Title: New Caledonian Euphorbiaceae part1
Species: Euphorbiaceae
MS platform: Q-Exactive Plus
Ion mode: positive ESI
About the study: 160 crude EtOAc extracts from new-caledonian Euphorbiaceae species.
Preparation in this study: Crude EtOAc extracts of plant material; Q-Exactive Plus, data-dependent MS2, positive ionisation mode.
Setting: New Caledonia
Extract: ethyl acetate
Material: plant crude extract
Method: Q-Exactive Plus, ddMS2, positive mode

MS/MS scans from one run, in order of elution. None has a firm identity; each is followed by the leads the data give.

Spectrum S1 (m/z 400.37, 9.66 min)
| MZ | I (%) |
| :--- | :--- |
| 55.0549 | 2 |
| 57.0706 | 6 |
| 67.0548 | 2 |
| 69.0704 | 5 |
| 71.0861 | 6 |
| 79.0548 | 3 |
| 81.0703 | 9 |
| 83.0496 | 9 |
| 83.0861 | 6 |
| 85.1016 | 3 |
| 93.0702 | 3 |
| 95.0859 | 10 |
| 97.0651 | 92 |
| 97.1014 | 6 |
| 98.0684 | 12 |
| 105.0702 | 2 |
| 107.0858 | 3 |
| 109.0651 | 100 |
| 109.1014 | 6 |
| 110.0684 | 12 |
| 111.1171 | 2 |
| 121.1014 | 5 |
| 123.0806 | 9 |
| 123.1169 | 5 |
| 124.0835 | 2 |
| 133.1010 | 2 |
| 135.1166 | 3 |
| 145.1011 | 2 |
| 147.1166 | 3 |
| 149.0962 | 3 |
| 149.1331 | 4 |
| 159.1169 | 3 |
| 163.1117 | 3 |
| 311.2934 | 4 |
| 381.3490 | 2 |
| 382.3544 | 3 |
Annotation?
Fragments with one fitting formula: 123.0806 C8H11O+, 109.1014 C8H13+, 109.0651 C7H9O+, 97.1014 C7H13+, 97.0651 C6H9O+, 95.0859 C7H11+, 83.0861 C6H11+, 83.0496 C5H7O+, 81.0703 C6H9+, 71.0861 C5H11+. No formula scored well. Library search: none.

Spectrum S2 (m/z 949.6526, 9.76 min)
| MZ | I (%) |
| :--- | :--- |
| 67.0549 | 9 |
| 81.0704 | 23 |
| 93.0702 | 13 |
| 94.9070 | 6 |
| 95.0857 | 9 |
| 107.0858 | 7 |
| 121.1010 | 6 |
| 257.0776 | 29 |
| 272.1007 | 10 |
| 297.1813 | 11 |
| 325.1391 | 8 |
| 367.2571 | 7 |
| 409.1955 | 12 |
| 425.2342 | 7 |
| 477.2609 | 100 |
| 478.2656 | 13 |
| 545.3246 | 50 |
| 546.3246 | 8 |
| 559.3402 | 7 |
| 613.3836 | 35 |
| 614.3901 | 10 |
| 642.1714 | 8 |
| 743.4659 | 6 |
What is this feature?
Fragments with one fitting formula: 107.0858 C8H11+, 95.0857 C7H11+, 93.0702 C7H9+, 81.0704 C6H9+, 67.0549 C5H7+. No formula scored well. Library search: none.

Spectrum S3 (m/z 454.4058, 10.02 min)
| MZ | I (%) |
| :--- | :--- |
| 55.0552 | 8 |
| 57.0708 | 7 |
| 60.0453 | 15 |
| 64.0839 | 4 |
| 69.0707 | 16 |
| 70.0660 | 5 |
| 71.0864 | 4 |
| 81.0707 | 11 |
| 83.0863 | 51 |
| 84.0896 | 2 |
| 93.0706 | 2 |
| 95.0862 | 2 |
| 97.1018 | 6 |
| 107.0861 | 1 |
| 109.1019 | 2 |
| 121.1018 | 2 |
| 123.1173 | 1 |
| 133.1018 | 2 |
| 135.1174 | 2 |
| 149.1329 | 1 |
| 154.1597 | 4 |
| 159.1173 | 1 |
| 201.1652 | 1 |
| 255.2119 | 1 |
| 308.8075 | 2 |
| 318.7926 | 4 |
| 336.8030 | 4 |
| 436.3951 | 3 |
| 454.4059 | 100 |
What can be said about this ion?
Fragments with one fitting formula: 154.1597 C10H20N+, 97.1018 C7H13+. No formula scored well. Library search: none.

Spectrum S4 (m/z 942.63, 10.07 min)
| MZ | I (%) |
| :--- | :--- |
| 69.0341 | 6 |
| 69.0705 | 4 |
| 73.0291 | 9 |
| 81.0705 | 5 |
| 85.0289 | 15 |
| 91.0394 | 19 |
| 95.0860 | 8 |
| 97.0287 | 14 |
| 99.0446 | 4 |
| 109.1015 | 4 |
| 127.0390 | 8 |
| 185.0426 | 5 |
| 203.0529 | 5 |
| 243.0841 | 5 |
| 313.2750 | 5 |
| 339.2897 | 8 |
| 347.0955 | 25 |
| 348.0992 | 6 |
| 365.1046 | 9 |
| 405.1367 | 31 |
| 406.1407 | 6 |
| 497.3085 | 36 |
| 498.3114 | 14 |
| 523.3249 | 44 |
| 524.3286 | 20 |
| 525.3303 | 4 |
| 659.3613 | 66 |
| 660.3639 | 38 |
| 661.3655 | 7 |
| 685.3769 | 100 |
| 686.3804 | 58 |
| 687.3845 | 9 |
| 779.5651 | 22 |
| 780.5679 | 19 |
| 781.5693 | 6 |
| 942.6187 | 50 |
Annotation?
Fragments with one fitting formula: 127.0390 C6H7O3+, 97.0287 C5H5O2+, 95.0860 C7H11+, 91.0394 C3H7O3+, 85.0289 C4H5O2+, 69.0341 C4H5O+. No formula scored well. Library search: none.

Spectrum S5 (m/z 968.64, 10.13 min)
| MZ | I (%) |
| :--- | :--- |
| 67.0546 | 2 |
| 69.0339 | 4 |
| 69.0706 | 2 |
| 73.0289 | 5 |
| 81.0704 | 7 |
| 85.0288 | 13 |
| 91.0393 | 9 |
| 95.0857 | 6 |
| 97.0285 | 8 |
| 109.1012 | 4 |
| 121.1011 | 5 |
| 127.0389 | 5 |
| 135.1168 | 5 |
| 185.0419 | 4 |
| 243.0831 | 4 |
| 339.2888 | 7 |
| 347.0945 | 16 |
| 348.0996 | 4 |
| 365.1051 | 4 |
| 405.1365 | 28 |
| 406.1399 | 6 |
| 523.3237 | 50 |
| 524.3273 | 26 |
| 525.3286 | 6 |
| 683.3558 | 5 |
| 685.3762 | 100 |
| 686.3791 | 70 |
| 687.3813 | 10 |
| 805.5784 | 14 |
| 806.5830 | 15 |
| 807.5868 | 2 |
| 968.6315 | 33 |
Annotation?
Fragments with one fitting formula: 97.0285 C5H5O2+, 95.0857 C7H11+, 91.0393 C3H7O3+, 85.0288 C4H5O2+, 81.0704 C6H9+, 73.0289 C3H5O2+. No formula scored well. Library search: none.

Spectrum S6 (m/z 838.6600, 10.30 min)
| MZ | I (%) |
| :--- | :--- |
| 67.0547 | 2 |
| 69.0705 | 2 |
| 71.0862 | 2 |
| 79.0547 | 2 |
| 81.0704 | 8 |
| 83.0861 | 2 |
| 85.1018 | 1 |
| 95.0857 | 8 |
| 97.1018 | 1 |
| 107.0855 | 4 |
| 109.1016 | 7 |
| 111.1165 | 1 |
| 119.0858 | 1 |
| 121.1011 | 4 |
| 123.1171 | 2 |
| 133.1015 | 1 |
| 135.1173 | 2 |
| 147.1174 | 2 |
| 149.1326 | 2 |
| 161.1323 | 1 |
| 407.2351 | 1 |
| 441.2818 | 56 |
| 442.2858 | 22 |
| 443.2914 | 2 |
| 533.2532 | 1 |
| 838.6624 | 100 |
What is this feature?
Tentatively Sitoindoside I, CCCCCCCCCCCCCCCC(=O)OCC1OC(OC2CCC3(C)C(=CCC4C3CCC3(C)C(C(C)CCC(CC)C(C)C)CCC43)C2)C(O)C(O)C1O or a related isomer (C51H90O7, [M+Na]+). Likely class: Steroids and steroid derivatives. What was isolated is the M+1 isotope of that ion. (p = 0.67)

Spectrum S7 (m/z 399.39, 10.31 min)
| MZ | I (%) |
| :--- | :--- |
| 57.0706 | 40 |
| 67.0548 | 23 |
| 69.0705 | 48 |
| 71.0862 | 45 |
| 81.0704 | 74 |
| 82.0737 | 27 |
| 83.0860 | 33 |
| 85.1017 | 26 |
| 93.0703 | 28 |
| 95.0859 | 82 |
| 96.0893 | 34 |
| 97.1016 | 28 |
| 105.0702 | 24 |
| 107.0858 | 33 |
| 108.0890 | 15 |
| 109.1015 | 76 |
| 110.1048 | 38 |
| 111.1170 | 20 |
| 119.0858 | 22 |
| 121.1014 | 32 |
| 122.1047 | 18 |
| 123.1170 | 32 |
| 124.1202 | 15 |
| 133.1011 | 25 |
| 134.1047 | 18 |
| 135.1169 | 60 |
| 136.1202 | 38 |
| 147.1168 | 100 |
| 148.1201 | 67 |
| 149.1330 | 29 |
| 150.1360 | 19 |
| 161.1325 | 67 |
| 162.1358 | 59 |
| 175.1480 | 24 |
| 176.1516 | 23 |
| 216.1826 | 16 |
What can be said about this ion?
Fragments with one fitting formula: 161.1325 C12H17+, 149.1330 C11H17+, 147.1168 C11H15+, 123.1170 C9H15+, 119.0858 C9H11+, 111.1170 C8H15+, 109.1015 C8H13+, 107.0858 C8H11+, 105.0702 C8H9+, 97.1016 C7H13+, 95.0859 C7H11+, 93.0703 C7H9+, 85.1017 C6H13+, 83.0860 C6H11+, 81.0704 C6H9+, 71.0862 C5H11+, 69.0705 C5H9+, 67.0548 C5H7+. No formula scored well. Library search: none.

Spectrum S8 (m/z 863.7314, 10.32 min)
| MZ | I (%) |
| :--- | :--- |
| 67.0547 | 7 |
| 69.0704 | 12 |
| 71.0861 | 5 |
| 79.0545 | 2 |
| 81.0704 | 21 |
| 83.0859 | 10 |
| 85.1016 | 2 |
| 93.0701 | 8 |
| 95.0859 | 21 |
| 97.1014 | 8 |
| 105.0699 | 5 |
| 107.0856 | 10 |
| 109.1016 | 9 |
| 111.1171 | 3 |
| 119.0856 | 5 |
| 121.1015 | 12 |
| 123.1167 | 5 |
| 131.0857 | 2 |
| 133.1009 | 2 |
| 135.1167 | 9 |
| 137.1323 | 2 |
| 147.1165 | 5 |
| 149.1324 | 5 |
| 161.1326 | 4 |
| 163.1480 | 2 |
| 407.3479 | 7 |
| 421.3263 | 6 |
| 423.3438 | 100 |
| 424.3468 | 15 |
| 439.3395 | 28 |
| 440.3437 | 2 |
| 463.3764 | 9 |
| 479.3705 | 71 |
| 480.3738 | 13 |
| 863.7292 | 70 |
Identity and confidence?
Fragments with one fitting formula: 147.1165 C11H15+, 123.1167 C9H15+, 119.0856 C9H11+, 109.1016 C8H13+, 107.0856 C8H11+, 97.1014 C7H13+, 95.0859 C7H11+, 93.0701 C7H9+, 83.0859 C6H11+, 81.0704 C6H9+, 69.0704 C5H9+, 67.0547 C5H7+. No formula scored well. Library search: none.

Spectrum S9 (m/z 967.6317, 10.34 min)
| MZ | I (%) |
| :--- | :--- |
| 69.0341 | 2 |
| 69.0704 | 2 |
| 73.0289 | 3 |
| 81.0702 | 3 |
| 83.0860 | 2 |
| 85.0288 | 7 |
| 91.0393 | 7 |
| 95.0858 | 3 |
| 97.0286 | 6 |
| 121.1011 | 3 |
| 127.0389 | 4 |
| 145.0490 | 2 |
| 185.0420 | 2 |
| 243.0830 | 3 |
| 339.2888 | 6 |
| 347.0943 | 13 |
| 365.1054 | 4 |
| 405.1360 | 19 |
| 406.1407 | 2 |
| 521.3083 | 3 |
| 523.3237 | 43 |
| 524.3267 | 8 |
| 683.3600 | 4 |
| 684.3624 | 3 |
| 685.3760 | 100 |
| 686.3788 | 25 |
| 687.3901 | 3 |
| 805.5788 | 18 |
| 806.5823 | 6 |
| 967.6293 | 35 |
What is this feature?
Fragments with one fitting formula: 97.0286 C5H5O2+, 91.0393 C3H7O3+, 85.0288 C4H5O2+. No formula scored well. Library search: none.

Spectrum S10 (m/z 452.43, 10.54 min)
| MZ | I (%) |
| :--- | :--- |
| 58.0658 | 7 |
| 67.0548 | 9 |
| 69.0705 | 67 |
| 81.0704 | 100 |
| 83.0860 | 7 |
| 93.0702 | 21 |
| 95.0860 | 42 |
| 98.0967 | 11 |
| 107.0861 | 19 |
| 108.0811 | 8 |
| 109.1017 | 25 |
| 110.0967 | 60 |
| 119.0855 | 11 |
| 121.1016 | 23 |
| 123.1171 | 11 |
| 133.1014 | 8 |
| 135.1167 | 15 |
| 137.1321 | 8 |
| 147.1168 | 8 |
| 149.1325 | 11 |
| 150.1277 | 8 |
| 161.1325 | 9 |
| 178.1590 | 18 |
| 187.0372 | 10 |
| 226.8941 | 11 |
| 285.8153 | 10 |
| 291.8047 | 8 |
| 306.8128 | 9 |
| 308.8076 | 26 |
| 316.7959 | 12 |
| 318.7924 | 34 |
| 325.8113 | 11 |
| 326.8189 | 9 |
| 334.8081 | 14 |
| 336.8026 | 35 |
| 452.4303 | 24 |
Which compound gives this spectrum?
Fragments with one fitting formula: 161.1325 C12H17+, 150.1277 C10H16N+, 149.1325 C11H17+, 147.1168 C11H15+, 137.1321 C10H17+, 123.1171 C9H15+, 119.0855 C9H11+, 110.0967 C7H12N+, 109.1017 C8H13+, 108.0811 C7H10N+, 107.0861 C8H11+, 98.0967 C6H12N+, 95.0860 C7H11+, 93.0702 C7H9+, 83.0860 C6H11+, 81.0704 C6H9+, 67.0548 C5H7+. No formula scored well. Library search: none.

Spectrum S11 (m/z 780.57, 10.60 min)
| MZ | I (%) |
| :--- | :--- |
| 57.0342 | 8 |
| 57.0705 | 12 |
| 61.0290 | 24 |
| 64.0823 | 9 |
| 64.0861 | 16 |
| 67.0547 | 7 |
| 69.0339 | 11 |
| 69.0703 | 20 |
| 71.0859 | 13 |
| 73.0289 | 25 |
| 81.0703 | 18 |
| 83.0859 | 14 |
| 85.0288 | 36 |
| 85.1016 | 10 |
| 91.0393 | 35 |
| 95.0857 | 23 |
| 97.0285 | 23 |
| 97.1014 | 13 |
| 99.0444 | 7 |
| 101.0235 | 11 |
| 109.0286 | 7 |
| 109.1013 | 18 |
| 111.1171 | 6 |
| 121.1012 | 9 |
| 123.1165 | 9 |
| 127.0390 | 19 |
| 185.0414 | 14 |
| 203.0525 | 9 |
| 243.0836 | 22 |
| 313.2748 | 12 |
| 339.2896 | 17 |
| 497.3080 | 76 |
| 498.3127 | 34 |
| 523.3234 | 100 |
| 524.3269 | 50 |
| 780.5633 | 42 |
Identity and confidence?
Fragments with one fitting formula: 127.0390 C6H7O3+, 123.1165 C9H15+, 111.1171 C8H15+, 109.1013 C8H13+, 109.0286 C6H5O2+, 101.0235 C4H5O3+, 99.0444 C5H7O2+, 97.1014 C7H13+, 97.0285 C5H5O2+, 95.0857 C7H11+, 91.0393 C3H7O3+, 85.1016 C6H13+, 85.0288 C4H5O2+, 83.0859 C6H11+, 81.0703 C6H9+, 73.0289 C3H5O2+, 71.0859 C5H11+, 69.0703 C5H9+, 69.0339 C4H5O+, 67.0547 C5H7+, 57.0705 C4H9+. No formula scored well. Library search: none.

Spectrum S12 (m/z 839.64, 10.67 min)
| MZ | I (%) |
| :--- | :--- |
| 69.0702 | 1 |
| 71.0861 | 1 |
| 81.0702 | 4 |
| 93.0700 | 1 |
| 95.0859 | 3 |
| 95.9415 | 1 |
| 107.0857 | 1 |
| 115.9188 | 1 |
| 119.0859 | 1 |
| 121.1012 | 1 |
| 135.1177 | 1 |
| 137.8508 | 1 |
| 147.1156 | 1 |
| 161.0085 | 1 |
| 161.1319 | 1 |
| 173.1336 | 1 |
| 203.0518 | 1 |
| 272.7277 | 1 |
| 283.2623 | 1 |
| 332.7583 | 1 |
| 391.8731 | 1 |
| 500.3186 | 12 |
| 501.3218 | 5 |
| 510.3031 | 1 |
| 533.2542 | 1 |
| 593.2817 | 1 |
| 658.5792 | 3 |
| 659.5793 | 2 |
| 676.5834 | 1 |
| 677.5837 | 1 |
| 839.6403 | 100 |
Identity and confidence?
A weak lead: HexCer 40:1;O4, C46H89NO10, [M+Na]+. What was isolated is the M+1 isotope of that ion. (p = 0.58)

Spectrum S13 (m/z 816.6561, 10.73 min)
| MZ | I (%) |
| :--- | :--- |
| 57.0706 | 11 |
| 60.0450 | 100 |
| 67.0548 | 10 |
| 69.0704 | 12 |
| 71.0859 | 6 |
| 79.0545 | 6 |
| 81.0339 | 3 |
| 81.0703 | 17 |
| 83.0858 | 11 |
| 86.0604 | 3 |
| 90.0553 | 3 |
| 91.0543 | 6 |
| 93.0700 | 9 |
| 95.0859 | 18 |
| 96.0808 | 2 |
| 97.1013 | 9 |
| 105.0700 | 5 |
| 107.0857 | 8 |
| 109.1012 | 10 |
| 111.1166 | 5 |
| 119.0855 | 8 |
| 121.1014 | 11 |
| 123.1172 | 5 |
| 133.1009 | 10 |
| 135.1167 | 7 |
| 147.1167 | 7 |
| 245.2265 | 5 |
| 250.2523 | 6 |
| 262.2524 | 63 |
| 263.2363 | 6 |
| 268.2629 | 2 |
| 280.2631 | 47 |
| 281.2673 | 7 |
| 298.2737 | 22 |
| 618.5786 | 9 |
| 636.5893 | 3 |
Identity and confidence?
Fragments with one fitting formula: 147.1167 C11H15+, 119.0855 C9H11+, 111.1166 C8H15+, 109.1012 C8H13+, 107.0857 C8H11+, 105.0700 C8H9+, 97.1013 C7H13+, 95.0859 C7H11+, 93.0700 C7H9+, 91.0543 C7H7+, 83.0858 C6H11+, 81.0703 C6H9+, 79.0545 C6H7+, 71.0859 C5H11+, 69.0704 C5H9+, 67.0548 C5H7+, 60.0450 C2H6NO+. No formula scored well. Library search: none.

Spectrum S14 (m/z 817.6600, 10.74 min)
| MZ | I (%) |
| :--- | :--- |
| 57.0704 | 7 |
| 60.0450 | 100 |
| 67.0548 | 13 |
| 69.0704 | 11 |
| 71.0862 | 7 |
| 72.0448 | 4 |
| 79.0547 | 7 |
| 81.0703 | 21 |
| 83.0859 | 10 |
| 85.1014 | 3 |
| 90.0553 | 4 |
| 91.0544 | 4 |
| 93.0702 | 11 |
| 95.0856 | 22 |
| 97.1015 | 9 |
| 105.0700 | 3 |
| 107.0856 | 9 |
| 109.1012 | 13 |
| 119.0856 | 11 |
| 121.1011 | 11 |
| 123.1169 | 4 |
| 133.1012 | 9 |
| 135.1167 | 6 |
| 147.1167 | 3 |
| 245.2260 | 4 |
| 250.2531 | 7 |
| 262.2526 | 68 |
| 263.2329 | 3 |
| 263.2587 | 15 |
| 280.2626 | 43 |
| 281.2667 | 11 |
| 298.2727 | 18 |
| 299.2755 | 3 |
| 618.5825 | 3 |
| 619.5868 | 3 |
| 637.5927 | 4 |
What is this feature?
A weak lead: HexCer 40:1;O4, C46H89NO10, [M+H]+. What was isolated is the M+1 isotope of that ion. (p = 0.65)

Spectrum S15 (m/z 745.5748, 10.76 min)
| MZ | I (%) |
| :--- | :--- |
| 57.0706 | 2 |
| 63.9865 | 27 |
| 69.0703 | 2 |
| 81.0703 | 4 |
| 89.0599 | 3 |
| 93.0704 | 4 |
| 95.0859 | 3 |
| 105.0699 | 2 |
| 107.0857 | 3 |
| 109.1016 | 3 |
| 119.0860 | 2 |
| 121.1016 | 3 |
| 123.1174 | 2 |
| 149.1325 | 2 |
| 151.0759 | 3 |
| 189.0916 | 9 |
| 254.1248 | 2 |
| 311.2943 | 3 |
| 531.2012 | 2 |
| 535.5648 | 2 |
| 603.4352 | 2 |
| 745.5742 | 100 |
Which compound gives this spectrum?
Fragments with one fitting formula: 151.0759 C9H11O2+, 149.1325 C11H17+, 123.1174 C9H15+, 119.0860 C9H11+, 109.1016 C8H13+, 107.0857 C8H11+, 105.0699 C8H9+, 95.0859 C7H11+, 93.0704 C7H9+, 89.0599 C4H9O2+, 81.0703 C6H9+, 69.0703 C5H9+. No formula scored well. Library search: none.

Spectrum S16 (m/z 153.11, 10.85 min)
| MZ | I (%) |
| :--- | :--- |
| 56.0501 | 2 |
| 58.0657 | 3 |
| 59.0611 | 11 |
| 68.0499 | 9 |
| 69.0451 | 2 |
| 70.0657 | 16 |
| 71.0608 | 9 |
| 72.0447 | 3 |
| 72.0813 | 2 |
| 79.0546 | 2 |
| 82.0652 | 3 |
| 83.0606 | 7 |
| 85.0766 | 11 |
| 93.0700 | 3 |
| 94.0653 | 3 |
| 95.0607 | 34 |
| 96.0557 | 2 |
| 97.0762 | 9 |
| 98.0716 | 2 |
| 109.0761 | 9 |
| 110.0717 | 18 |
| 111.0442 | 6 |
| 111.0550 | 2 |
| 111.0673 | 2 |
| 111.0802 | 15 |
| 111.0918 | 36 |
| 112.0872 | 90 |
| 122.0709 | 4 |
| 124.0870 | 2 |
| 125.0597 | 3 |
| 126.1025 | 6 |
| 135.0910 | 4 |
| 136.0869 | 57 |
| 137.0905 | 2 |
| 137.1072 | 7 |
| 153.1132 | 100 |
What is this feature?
Fragments with one fitting formula: 85.0766 C4H9N2+, 71.0608 C3H7N2+, 70.0657 C4H8N+. Possible markers: 70.0657 (proline immonium). No formula scored well. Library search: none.

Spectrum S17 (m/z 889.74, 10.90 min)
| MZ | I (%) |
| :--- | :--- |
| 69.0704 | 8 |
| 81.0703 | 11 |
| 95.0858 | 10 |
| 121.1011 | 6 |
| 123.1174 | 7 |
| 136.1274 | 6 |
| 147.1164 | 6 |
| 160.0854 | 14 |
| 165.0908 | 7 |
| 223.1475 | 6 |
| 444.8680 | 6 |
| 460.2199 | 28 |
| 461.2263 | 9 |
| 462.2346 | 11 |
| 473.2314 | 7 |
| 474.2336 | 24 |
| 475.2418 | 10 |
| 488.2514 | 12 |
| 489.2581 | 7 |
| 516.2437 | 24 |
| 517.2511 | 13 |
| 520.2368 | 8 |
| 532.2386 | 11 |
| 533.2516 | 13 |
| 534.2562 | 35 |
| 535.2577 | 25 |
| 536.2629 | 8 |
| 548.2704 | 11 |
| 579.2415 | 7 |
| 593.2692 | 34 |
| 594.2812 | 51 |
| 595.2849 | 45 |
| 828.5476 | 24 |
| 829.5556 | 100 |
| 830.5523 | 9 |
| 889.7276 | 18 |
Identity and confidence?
Fragments with one fitting formula: 123.1174 C9H15+, 95.0858 C7H11+, 81.0703 C6H9+, 69.0704 C5H9+. No formula scored well. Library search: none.

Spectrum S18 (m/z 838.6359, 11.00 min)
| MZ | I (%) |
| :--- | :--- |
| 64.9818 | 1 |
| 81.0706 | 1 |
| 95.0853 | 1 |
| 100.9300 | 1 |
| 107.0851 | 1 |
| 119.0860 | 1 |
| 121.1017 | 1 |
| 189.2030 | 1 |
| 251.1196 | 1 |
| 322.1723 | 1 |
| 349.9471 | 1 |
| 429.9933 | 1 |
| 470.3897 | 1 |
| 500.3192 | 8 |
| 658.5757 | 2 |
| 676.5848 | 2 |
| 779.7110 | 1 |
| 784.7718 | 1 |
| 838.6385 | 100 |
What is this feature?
Fragments with one fitting formula: 119.0860 C9H11+, 107.0851 C8H11+, 95.0853 C7H11+. No formula scored well. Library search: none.
